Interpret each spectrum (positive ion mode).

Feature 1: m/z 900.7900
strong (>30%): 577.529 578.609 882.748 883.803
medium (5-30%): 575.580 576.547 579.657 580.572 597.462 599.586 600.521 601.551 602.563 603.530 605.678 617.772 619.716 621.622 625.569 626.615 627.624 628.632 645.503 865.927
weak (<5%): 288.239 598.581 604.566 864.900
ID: Tentative composition C57H104NO6+. What was isolated is the M+2 isotope of that ion. Elutes at 4137 s.

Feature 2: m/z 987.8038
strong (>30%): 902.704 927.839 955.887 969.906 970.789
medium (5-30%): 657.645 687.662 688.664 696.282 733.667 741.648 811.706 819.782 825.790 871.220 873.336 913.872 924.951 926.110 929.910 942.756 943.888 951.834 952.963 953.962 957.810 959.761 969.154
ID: Tentative composition C56H112N2O9P+. Elutes at 4119 s.

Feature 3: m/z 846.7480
strong (>30%): 547.516 575.526 [C37H69NO3+•]
medium (5-30%): 829.765
weak (<5%): 549.504 573.614 576.241
ID: The ion is C53H100NO6+. Class: Glycerolipids. A better scan would help confirm this. (p = 0.98). Elutes at 4123 s.

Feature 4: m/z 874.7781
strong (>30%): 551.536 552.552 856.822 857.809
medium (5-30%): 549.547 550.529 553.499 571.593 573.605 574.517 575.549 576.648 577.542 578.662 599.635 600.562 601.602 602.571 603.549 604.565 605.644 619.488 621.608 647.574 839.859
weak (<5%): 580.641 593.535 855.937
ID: The ion is C55H104NO6+. A better scan would help confirm this. Elutes at 4126 s.

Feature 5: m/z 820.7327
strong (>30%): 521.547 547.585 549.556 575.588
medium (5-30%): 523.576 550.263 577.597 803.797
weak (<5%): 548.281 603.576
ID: The ion is C51H98NO6+. A better scan would help confirm this. Elutes at 4131 s.

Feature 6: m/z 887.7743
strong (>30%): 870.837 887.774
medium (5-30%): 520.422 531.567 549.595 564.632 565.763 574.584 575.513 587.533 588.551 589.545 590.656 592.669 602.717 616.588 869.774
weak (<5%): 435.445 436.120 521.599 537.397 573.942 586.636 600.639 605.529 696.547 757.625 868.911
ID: Tentative composition C55H103N2O6+. Another ion of the same compound would help confirm this. Elutes at 4145 s.

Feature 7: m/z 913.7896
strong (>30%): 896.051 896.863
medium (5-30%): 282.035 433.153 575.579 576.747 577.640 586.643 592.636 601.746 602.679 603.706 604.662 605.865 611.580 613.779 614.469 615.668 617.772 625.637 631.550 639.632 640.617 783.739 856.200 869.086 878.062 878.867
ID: Tentative composition C57H105N2O6+. Another ion of the same compound would help confirm this. Elutes at 4137 s.

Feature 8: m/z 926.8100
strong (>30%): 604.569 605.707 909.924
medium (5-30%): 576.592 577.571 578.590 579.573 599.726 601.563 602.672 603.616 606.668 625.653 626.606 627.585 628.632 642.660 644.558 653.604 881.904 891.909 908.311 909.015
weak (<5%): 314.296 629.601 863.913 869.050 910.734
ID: Tentative composition C59H108NO6+. Elutes at 4147 s.

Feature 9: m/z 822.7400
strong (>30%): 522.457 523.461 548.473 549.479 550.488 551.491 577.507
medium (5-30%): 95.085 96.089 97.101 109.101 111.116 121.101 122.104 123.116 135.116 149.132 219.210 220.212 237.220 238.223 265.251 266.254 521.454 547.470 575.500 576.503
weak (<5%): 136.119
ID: Tentative composition C51H98NO6+. What was isolated is the M+2 isotope of that ion. Elutes at 4120 s.

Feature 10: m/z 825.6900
strong (>30%): 825.690 [C51H94NaO6+ (precursor)]
medium (5-30%): 521.454 543.436 547.469 549.485 569.452 [C35H62NaO4+] 571.467 575.501 597.482 [C37H66NaO4+]
weak (<5%): 95.085 [C7H11+] 97.101 [C7H13+] 109.101 [C8H13+] 111.116 [C8H15+] 121.101 [C9H13+] 123.116 [C9H15+] 135.116 [C10H15+] 137.132 [C10H17+] 184.072 237.220 [C16H29O+] 265.251 [C18H33O+] 522.457 544.438 548.473 550.489 570.456 572.469 576.504 598.486
ID: Tentative composition C51H94NaO6+. Elutes at 4122 s.

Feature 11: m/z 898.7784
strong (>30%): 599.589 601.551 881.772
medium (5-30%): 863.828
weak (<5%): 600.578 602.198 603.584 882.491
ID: Tentative composition C57H104NO6+. Elutes at 4145 s.

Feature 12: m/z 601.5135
strong (>30%): 93.070 [C7H9+] 95.085 [C7H11+] 109.101 [C8H13+] 121.101 [C9H13+] 135.116 [C10H15+]
medium (5-30%): 91.054 [C7H7+] 97.064 [C6H9O+] 97.101 [C7H13+] 105.069 [C8H9+] 107.085 [C8H11+] 111.080 [C7H11O+] 111.116 [C8H15+] 119.085 [C9H11+] 123.116 [C9H15+] 133.101 [C10H13+] 137.132 [C10H17+] 147.116 [C11H15+] 149.132 [C11H17+] 151.147 [C11H19+] 161.132 [C12H17+] 163.147 [C12H19+] 175.147 [C13H19+] 263.236 [C18H31O+] 601.515 [C39H69O4+ (precursor)]
weak (<5%): 96.088 99.080 139.111 165.163
ID: Likely formula C39H70O5 ([M+H-H2O]+, ion C39H69O4+). (p = 0.83). Elutes at 4141 s.

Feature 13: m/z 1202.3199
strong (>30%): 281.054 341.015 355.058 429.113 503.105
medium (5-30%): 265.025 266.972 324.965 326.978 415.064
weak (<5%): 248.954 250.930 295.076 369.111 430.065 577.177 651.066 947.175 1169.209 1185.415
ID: Reads as siloxane background ion. A better scan would help confirm this. (p = 0.93). Elutes at 4130 s.

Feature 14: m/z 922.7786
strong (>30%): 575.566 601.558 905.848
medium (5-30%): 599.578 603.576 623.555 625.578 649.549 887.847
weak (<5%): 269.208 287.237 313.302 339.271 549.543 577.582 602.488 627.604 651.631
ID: Tentative composition C59H104NO6+. Elutes at 4148 s.

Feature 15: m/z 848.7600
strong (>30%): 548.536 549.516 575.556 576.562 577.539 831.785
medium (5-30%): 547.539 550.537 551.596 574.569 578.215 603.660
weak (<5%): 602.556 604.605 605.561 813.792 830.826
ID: Tentative composition C53H102NO6+. A better scan would help confirm this. Elutes at 4129 s.

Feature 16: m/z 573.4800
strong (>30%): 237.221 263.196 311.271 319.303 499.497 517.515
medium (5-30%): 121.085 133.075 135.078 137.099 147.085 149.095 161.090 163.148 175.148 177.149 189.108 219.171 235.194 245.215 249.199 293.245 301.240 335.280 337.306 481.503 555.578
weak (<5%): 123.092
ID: By mass alone: 163.148 C12H19+, 149.095 C10H13O+, 133.075 C8H9N2+, 121.085 C5H13O3+. No confident formula. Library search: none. Elutes at 4142 s.

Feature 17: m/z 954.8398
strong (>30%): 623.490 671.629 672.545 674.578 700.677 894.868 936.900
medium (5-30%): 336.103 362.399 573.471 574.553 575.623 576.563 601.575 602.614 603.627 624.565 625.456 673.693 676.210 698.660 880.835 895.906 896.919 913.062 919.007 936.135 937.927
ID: Tentative composition C61H112NO6+. Elutes at 4141 s.

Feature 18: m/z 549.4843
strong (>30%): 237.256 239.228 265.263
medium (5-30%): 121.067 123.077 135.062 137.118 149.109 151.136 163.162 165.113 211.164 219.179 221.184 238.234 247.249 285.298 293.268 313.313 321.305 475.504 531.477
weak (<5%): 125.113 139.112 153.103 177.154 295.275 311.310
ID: Tentative composition C35H65O4+. Elutes at 4121 s.

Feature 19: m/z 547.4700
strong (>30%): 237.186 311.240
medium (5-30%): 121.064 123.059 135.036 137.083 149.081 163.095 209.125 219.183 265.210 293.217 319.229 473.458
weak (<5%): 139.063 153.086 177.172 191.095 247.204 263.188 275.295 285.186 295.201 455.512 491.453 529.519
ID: The ion is C35H63O4+. A better scan would help confirm this. Elutes at 4127 s.

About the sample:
Species: Mus musculus
Acquired on: LTQ Orbitrap Velos
Material: lung
Treatment: mock infection (PBS)
Method: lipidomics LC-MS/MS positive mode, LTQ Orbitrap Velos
Time: 4 days
Project: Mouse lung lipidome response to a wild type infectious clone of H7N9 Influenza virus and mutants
